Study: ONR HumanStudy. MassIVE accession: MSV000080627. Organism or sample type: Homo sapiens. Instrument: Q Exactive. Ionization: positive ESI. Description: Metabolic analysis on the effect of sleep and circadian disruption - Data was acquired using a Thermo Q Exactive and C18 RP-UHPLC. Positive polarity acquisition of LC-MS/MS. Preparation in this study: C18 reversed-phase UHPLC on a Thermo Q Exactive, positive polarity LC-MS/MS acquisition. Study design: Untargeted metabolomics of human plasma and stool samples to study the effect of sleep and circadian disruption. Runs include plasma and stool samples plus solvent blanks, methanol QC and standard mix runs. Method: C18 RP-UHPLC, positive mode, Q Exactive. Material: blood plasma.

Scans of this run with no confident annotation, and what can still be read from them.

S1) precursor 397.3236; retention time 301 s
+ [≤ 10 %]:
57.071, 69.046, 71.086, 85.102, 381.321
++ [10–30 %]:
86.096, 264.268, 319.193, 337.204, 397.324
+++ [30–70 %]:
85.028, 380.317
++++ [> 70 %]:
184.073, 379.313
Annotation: Neutral losses: H2O to 379.313. Small ions: 86.096 C5H12N+, 85.102 C6H13+, 85.028 C4H5O2+, 71.086 C5H11+, 69.046 C3H5N2+, 57.071 C4H9+.

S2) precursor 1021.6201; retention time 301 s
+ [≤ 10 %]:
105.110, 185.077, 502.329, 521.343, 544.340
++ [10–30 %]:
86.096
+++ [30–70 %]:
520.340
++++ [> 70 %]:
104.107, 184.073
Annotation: Small ions: 104.107 C5H14NO+, 86.096 C5H12N+.

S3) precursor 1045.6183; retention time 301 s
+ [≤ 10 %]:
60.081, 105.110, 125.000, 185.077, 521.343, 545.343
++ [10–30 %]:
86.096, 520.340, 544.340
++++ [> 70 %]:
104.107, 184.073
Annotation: Small ions: 104.107 C5H14NO+, 86.096 C5H12N+.

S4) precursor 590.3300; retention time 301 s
+ [≤ 10 %]:
105.110, 184.073 [C5H15NO4P+], 532.252
++ [10–30 %]:
86.096, 146.982, 531.248
++++ [> 70 %]:
104.107
Annotation: Tentative composition C25H53NO12P+. This ion alone may not settle the call. (p = 0.58)

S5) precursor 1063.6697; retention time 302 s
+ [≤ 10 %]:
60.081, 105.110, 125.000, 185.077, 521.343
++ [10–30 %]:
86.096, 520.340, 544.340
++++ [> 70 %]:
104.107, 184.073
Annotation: Small ions: 104.107 C5H14NO+, 86.096 C5H12N+, 60.081 C3H10N+.

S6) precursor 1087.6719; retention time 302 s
+ [≤ 10 %]:
60.081 [C3H10N+], 105.110, 125.000 [C2H6O4P+], 185.077, 520.340, 568.338
++ [10–30 %]:
86.096 [C5H12N+], 544.339
++++ [> 70 %]:
104.107 [C5H14NO+], 184.073 [C5H15NO4P+]
Annotation: Tentative composition C56H101N2O14P2+. (p = 0.59)

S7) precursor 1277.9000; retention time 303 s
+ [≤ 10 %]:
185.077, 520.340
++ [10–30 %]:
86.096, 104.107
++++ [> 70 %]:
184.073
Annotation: Small ions: 104.107 C5H14NO+, 86.096 C5H12N+.

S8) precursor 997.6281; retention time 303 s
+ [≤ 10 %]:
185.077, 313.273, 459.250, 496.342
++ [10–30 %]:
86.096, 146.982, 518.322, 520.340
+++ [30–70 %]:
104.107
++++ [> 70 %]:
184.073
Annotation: Small ions: 104.107 C5H14NO+, 86.096 C5H12N+.
